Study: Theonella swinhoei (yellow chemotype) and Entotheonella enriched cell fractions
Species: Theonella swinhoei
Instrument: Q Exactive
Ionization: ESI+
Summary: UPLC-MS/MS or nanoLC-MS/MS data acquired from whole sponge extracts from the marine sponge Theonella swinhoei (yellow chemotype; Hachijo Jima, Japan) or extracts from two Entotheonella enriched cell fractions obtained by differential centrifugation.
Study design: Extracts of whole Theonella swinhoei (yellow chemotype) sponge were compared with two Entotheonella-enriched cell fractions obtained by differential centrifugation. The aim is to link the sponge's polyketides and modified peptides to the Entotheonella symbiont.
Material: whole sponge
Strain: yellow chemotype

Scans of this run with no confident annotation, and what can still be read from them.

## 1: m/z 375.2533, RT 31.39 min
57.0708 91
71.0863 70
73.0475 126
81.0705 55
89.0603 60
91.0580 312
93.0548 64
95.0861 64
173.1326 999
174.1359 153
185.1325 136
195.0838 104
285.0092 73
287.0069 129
Small ions: 95.0861 C7H11+, 93.0548 C3H9O3+, 89.0603 C4H9O2+, 81.0705 C6H9+, 71.0863 C5H11+. Formula: undetermined. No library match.

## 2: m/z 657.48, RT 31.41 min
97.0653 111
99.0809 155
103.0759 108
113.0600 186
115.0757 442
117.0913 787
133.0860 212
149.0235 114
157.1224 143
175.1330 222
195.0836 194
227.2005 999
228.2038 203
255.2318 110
Small ions: 117.0913 C6H13O2+, 115.0757 C6H11O2+, 113.0600 C6H9O2+, 103.0759 C5H11O2+, 99.0809 C6H11O+, 97.0653 C6H9O+. Formula: undetermined. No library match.

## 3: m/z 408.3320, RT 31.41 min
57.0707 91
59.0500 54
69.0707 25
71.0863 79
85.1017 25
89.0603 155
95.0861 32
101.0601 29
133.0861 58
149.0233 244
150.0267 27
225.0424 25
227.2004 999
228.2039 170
Small ions: 89.0603 C4H9O2+, 71.0863 C5H11+, 59.0500 C3H7O+, 57.0707 C4H9+. Often a marker: 89.0603 (polyethylene glycol unit); isomers are possible. Formula: undetermined. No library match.

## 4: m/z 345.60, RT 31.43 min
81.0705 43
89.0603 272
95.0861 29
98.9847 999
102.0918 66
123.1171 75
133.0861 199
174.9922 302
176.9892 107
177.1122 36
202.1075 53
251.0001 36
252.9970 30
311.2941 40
Small ions: 123.1171 C9H15+, 102.0918 C5H12NO+, 89.0603 C4H9O2+. Often a marker: 89.0603 (polyethylene glycol unit); isomers are possible. Formula: undetermined. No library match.

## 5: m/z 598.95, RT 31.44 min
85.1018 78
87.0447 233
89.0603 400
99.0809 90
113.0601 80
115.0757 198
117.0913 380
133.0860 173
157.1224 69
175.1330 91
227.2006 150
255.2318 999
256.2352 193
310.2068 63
Small ions: 117.0913 C6H13O2+, 115.0757 C6H11O2+, 113.0601 C6H9O2+, 99.0809 C6H11O+, 89.0603 C4H9O2+, 87.0447 C4H7O2+, 85.1018 C6H13+. Often a marker: 89.0603 (polyethylene glycol unit); isomers are possible. Formula: undetermined. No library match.

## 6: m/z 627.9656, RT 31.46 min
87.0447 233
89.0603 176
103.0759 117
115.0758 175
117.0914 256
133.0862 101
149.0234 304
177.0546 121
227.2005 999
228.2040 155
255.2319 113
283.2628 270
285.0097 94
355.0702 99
Small ions: 117.0914 C6H13O2+, 115.0758 C6H11O2+, 103.0759 C5H11O2+, 89.0603 C4H9O2+, 87.0447 C4H7O2+. Often a marker: 89.0603 (polyethylene glycol unit); isomers are possible. Formula: undetermined. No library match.

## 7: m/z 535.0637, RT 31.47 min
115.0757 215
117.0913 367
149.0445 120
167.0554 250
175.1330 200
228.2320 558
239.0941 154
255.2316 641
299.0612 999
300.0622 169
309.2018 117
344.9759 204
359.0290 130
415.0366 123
Small ions: 117.0913 C6H13O2+, 115.0757 C6H11O2+. Formula: undetermined. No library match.

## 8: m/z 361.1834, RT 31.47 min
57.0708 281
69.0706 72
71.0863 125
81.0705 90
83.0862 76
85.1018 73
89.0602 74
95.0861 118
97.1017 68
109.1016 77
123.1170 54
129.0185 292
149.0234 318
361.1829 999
Small ions: 123.1170 C9H15+, 109.1016 C8H13+, 97.1017 C7H13+, 95.0861 C7H11+, 89.0602 C4H9O2+, 85.1018 C6H13+, 83.0862 C6H11+, 81.0705 C6H9+, 71.0863 C5H11+, 69.0706 C5H9+. Often a marker: 89.0602 (polyethylene glycol unit); isomers are possible. Formula: undetermined. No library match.

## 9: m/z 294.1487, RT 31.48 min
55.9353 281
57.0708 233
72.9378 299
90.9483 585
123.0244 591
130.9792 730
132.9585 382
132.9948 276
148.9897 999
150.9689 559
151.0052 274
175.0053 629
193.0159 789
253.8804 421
Formula: undetermined. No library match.

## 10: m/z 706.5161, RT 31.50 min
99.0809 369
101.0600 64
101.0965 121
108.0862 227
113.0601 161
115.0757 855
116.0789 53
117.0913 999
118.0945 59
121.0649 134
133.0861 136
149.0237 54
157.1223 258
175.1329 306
Small ions: 121.0649 C8H9O+, 117.0913 C6H13O2+, 115.0757 C6H11O2+, 113.0601 C6H9O2+, 101.0965 C6H13O+, 101.0600 C5H9O2+, 99.0809 C6H11O+. Formula: undetermined. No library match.

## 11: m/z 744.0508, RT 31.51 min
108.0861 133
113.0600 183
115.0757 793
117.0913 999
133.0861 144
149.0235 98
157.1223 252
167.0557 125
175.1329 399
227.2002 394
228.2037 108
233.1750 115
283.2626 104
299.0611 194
Small ions: 117.0913 C6H13O2+, 115.0757 C6H11O2+, 113.0600 C6H9O2+. Formula: undetermined. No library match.

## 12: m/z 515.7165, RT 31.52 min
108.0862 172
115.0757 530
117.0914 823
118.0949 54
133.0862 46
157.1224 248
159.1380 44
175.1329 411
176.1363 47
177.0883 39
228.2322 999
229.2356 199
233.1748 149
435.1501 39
Small ions: 117.0914 C6H13O2+, 115.0757 C6H11O2+. Formula: undetermined. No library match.

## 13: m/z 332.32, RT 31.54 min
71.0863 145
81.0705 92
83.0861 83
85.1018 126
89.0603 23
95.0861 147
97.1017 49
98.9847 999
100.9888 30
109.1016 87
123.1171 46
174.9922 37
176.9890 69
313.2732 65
Small ions: 109.1016 C8H13+, 95.0861 C7H11+, 85.1018 C6H13+, 83.0861 C6H11+, 81.0705 C6H9+, 71.0863 C5H11+. Formula: undetermined. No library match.

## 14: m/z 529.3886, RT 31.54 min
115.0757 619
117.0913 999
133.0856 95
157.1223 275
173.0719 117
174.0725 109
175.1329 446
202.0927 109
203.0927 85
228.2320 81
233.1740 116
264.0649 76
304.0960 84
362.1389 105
Small ions: 117.0913 C6H13O2+, 115.0757 C6H11O2+. Formula: undetermined. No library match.

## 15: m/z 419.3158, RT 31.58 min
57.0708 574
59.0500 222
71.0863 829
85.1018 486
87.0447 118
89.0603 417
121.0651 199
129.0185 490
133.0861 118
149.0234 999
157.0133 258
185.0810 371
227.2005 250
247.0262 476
Small ions: 121.0651 C8H9O+, 89.0603 C4H9O2+, 87.0447 C4H7O2+, 85.1018 C6H13+, 71.0863 C5H11+, 59.0500 C3H7O+. Often a marker: 89.0603 (polyethylene glycol unit); isomers are possible. Formula: undetermined. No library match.

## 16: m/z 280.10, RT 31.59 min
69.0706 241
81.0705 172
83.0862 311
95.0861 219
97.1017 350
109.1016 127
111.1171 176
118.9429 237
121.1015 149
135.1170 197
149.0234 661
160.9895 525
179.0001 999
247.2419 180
Small ions: 135.1170 C10H15+, 121.1015 C9H13+, 111.1171 C8H15+, 109.1016 C8H13+, 97.1017 C7H13+, 95.0861 C7H11+, 83.0862 C6H11+, 81.0705 C6H9+, 69.0706 C5H9+. Formula: undetermined. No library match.

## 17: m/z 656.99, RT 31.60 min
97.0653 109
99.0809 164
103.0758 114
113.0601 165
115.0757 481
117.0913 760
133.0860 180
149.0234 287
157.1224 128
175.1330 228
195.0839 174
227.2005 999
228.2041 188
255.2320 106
Small ions: 117.0913 C6H13O2+, 115.0757 C6H11O2+, 113.0601 C6H9O2+, 103.0758 C5H11O2+, 99.0809 C6H11O+, 97.0653 C6H9O+. Formula: undetermined. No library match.

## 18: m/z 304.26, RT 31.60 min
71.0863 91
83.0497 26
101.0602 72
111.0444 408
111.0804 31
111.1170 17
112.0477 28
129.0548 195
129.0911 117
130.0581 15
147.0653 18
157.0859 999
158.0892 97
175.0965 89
Small ions: 101.0602 C5H9O2+, 71.0863 C5H11+. Formula: undetermined. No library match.

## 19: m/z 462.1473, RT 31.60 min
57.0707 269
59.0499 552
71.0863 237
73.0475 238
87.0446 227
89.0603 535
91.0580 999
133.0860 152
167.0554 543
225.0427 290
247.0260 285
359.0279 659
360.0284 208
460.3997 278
Small ions: 89.0603 C4H9O2+, 87.0446 C4H7O2+, 71.0863 C5H11+, 59.0499 C3H7O+, 57.0707 C4H9+. Often a marker: 89.0603 (polyethylene glycol unit); isomers are possible. Formula: undetermined. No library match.

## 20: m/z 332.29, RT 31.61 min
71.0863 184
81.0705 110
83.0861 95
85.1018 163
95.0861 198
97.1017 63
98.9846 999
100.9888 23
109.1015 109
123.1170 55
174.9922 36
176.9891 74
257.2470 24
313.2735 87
Small ions: 123.1170 C9H15+, 109.1015 C8H13+, 97.1017 C7H13+, 95.0861 C7H11+, 85.1018 C6H13+, 83.0861 C6H11+, 81.0705 C6H9+, 71.0863 C5H11+. Formula: undetermined. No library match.

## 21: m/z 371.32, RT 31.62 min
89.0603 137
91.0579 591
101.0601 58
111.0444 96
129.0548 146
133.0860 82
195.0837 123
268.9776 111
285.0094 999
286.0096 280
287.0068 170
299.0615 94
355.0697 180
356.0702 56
Likely siloxane background ion. Confidence 0.95.

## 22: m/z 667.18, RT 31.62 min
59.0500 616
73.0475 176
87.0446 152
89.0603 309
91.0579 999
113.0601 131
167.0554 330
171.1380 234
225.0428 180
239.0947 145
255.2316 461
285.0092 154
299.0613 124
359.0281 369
Small ions: 113.0601 C6H9O2+, 89.0603 C4H9O2+, 87.0446 C4H7O2+, 59.0500 C3H7O+. Often a marker: 89.0603 (polyethylene glycol unit); isomers are possible. Formula: undetermined. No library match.

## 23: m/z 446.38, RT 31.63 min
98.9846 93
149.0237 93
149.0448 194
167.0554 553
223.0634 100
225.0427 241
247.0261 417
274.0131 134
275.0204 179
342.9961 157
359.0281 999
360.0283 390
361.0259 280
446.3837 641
Likely siloxane background ion. Confidence 0.95.

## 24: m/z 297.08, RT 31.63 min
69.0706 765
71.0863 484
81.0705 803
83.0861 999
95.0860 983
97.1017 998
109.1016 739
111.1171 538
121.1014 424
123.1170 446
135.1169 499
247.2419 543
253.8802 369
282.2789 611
Small ions: 123.1170 C9H15+, 121.1014 C9H13+, 111.1171 C8H15+, 109.1016 C8H13+, 97.1017 C7H13+, 95.0860 C7H11+, 83.0861 C6H11+, 81.0705 C6H9+, 71.0863 C5H11+, 69.0706 C5H9+. Formula: undetermined. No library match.

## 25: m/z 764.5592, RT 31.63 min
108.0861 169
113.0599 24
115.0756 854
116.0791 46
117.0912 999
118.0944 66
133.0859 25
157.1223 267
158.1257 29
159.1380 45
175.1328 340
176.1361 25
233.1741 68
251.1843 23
Small ions: 117.0912 C6H13O2+, 115.0756 C6H11O2+. Formula: undetermined. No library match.

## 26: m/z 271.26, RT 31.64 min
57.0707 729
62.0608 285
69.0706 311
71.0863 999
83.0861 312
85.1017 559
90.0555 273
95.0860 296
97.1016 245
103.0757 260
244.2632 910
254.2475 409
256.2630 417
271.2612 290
Small ions: 71.0863 C5H11+, 69.0706 C5H9+, 62.0608 C2H8NO+, 57.0707 C4H9+. Formula: undetermined. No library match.

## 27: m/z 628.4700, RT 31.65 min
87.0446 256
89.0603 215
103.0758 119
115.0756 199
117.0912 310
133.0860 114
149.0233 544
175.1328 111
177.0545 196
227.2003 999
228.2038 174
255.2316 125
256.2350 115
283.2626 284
Small ions: 117.0912 C6H13O2+, 115.0756 C6H11O2+, 103.0758 C5H11O2+, 89.0603 C4H9O2+, 87.0446 C4H7O2+. Often a marker: 89.0603 (polyethylene glycol unit); isomers are possible. Formula: undetermined. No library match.

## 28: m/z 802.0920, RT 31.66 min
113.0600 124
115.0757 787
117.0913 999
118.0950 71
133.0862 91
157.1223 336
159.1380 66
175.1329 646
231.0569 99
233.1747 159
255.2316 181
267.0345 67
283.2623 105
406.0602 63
Small ions: 117.0913 C6H13O2+, 115.0757 C6H11O2+, 113.0600 C6H9O2+. Formula: undetermined. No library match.

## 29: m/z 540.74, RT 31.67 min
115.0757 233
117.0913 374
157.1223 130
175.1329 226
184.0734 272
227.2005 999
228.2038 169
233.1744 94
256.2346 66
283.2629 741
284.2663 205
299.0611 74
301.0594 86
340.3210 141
Small ions: 117.0913 C6H13O2+, 115.0757 C6H11O2+. Formula: undetermined. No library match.
